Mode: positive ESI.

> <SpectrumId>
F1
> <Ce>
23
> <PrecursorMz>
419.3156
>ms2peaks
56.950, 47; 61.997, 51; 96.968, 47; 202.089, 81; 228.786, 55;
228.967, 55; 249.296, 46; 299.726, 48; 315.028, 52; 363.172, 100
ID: Best ion formula, uncertain: C26H43O4+. This scan alone may not settle the call. Much of the strong signal is not assigned to this ion. Elutes at 1658 s.

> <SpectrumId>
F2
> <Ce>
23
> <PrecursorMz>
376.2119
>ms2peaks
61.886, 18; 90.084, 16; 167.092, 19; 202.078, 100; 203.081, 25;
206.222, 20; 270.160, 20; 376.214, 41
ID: [M+NH4]+ of C21H26O5; best candidate, uncertain: Bisphenol A (2,3-dihydroxypropyl) glycidyl ether, CC(C)(c1ccc(OCC(O)CO)cc1)c1ccc(OCC2CO2)cc1. This scan alone may not settle the call. Elutes at 1653 s.
Peak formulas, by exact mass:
167.092 C6H15O5+
202.078 C16H10+•
376.214 C21H30NO5+ precursor
Chance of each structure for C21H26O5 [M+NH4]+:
Bisphenol A (2,3-dihydroxypropyl) glycidyl ether, CC(C)(c1ccc(OCC(O)CO)cc1)c1ccc(OCC2CO2)cc1 (0.55)
COC(O)COc1ccc(C(C)(C)c2ccc(OCC3CO3)cc2)cc1 (0.03)
something else (0.42)

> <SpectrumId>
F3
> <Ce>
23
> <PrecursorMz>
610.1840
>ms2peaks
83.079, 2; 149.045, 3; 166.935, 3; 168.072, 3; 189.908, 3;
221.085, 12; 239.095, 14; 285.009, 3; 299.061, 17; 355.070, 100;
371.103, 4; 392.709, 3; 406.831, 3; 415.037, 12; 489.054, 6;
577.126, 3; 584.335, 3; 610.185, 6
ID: Reads as siloxane background ion. Elutes at 1657 s.

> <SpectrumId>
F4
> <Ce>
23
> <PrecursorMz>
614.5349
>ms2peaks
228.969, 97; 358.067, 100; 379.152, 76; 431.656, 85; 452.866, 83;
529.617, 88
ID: Best ion formula, uncertain: C36H72NO6+. This scan alone may not settle the call. Much of the strong signal is not assigned to this ion. Elutes at 1659 s.

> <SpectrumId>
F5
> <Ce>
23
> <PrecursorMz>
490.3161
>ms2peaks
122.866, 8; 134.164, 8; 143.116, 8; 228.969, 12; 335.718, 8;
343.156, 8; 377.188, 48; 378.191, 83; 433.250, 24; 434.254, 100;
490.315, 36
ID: Best ion formula, uncertain: C29H46O4P+. The selected precursor is its M+1 isotope peak. Elutes at 1656 s.

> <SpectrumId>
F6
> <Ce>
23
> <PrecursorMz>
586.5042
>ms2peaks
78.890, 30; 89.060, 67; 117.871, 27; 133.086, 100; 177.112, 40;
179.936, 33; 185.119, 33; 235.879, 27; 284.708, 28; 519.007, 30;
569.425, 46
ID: Composition C34H68NO6+; not identified further. Likely class: Glycerolipids. This scan alone may not settle the call. Elutes at 1658 s.
Peak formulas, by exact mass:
185.119 C13H15N+•

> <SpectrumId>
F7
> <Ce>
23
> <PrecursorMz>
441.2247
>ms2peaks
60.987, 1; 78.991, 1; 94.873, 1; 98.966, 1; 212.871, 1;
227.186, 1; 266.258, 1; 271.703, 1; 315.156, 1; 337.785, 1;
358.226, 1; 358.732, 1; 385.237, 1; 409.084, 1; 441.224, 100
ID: Best ion formula, uncertain: C24H34NaO6+. Another ion of the same compound would help confirm this. Elutes at 1657 s.

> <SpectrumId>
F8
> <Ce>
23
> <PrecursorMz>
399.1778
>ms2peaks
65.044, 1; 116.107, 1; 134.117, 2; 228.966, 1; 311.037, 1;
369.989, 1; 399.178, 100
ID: Best ion formula, uncertain: C21H28NaO6+. Another ion of the same compound would help confirm this. Elutes at 1655 s.

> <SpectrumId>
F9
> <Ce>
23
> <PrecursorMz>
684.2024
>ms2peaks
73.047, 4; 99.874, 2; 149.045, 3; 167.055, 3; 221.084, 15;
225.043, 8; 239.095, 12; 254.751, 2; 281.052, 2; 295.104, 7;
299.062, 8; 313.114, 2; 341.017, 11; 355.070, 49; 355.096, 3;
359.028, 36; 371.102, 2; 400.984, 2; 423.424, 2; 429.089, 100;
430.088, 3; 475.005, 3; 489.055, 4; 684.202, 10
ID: Reads as siloxane background ion. Elutes at 1655 s.

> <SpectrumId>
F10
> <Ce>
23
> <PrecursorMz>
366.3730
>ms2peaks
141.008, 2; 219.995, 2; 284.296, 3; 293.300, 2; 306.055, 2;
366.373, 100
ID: Best ion formula, uncertain: C24H48NO+. Elutes at 1654 s.

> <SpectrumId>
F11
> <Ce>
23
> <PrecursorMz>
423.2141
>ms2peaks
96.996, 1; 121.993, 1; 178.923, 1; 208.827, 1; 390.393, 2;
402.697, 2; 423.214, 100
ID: Best ion formula, uncertain: C24H32NaO5+. Another ion of the same compound would help confirm this. Elutes at 1657 s.

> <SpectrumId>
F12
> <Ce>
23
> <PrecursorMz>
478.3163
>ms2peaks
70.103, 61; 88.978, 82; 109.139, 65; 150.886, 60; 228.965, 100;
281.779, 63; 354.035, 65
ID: Best ion formula, uncertain: C27H44NO6+. This scan alone may not settle the call. Much of the strong signal is not assigned to this ion. The spectrum may be mixed. Elutes at 1658 s.

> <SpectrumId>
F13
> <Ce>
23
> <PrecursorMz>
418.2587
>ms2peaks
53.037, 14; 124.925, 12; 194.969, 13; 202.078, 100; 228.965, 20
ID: Best ion formula, uncertain: C24H36NO5+. Elutes at 1654 s.
Peak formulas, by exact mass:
202.078 C16H10+•
Chance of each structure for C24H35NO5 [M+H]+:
Decoquinate, CCCCCCCCCCOc1cc2c(O)c(C(=O)OCC)cnc2cc1OCC (0.30)
something else (0.70)

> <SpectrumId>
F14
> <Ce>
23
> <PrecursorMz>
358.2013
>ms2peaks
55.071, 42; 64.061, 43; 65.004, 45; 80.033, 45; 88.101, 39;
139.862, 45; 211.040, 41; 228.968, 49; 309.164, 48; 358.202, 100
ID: Composition C21H28NO4+; not identified further. This scan alone may not settle the call. Elutes at 1656 s.

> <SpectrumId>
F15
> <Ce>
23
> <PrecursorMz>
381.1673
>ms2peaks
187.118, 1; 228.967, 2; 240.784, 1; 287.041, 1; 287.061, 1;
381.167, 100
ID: Best ion formula, uncertain: C21H26NaO5+. Another ion of the same compound would help confirm this. Elutes at 1658 s.

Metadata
Source: Homo sapiens
MS platform: Thermo Orbitrap Exploris 240
Preparation in this study: Cells washed with PBS, scraped in cold 50% methanol, lipids extracted twice with chloroform, dried, resuspended in methanol:chloroform:isopropanol 1:1:1; reverse-phase C18 UHPLC, Orbitrap Exploris 240, positive mode, full scan with dd-MS2.
Strain: HFF-hTERT fibroblasts
Treatment: HCMV infection (TB40/E-GFP)
Material: cultured fibroblast cells
Time: 24 hours post infection
Sample metadata: sample source: Primary human fibroblast cells (HFF)
Dataset: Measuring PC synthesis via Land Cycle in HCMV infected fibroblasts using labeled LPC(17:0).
